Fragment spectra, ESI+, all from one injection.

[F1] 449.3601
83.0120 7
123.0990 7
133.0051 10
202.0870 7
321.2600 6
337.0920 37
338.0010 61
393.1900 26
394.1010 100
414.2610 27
Ion formula probably C26H50NaO4+. Another ion of the same compound would help confirm this. Some main peaks are unassigned, so the spectrum may be mixed. It comes off at 675 s.

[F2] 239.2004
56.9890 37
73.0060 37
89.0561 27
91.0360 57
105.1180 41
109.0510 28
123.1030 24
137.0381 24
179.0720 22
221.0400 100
Ion formula probably C15H27O2+. Some main peaks are unassigned, so the spectrum may be mixed. It comes off at 676 s.

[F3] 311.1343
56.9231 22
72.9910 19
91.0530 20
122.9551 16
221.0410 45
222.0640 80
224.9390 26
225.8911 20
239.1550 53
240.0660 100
Likely siloxane background ion. This scan alone may not settle the call. (p = 0.93). It comes off at 674 s.

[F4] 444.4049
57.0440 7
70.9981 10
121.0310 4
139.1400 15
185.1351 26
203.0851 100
Composition C26H54NO4+; not identified further. This scan alone may not settle the call. It comes off at 675 s.

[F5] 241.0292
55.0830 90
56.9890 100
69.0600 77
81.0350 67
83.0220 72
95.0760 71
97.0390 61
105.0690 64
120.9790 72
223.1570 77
No annotation. It comes off at 675 s.

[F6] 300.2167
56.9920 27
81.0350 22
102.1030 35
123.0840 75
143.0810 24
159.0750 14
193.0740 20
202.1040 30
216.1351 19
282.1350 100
Ion formula probably C16H30NO4+. Some main peaks are unassigned, so the spectrum may be mixed. It comes off at 675 s.

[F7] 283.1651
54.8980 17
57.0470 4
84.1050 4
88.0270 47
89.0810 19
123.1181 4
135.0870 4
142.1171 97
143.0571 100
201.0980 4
Ion formula probably C14H23N2O4+. This scan alone may not settle the call. (p = 0.73). It comes off at 676 s.
Structure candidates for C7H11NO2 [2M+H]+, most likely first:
  1-morpholin-4-ylprop-2-en-1-one, C=CC(=O)N1CCOCC1 0.24
  none of these 0.76

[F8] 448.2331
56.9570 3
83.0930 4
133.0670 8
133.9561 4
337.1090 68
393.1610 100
Composition C24H34NO7+; not identified further. This scan alone may not settle the call. Some main peaks are unassigned, so the spectrum may be mixed. It comes off at 676 s.

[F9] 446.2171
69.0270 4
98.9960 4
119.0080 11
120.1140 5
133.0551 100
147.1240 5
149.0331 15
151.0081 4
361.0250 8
Ion formula probably C24H32NO7+. This scan alone may not settle the call. Some main peaks are unassigned, so the spectrum may be mixed. It comes off at 677 s.

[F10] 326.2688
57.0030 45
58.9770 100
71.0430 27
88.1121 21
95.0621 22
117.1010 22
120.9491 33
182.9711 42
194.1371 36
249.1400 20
Ion formula probably C19H36NO3+. Some main peaks are unassigned, so the spectrum may be mixed. It comes off at 676 s.

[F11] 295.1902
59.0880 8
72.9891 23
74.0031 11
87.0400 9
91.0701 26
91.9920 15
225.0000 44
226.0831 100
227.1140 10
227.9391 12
Likely siloxane background ion. This scan alone may not settle the call. (p = 0.93). It comes off at 675 s.

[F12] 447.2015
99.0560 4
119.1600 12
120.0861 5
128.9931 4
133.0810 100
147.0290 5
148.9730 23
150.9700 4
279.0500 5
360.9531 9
Ion formula probably C24H31O8+. Some main peaks are unassigned, so the spectrum may be mixed. It comes off at 675 s.

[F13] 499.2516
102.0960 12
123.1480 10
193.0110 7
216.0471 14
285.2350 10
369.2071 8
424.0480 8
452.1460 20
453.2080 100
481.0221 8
Ion formula probably C27H33F2N4O3+. (p = 0.57). It comes off at 676 s.
Structure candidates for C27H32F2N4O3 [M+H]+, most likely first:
  CCOC1CCC(C(=O)N2Cc3cccnc3Nc3ccc(N4CC5CCC4CO5)cc32)CC1(F)F 0.20
  none of these 0.80
Peak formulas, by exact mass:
  453.2080 = C25H27F2N4O2+ (loss of C2H6O)
  216.0471 = C9H8F2NO3+

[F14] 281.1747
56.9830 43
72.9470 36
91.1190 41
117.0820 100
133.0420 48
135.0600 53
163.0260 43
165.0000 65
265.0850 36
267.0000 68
Ion formula probably C16H25O4+. It comes off at 676 s.

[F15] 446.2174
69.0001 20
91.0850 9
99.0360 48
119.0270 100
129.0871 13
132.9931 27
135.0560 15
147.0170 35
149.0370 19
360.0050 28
Ion formula probably C24H32NO7+. This scan alone may not settle the call. Some main peaks are unassigned, so the spectrum may be mixed. It comes off at 675 s.

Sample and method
Organism: Homo sapiens
MS platform: Orbitrap Eclipse
Method: MS/MS in quadrupole linear ion trap
Material: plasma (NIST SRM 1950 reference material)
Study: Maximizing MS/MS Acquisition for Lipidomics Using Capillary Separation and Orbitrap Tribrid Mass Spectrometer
Tags: lipidomics, nanoLC, tribrid instrument
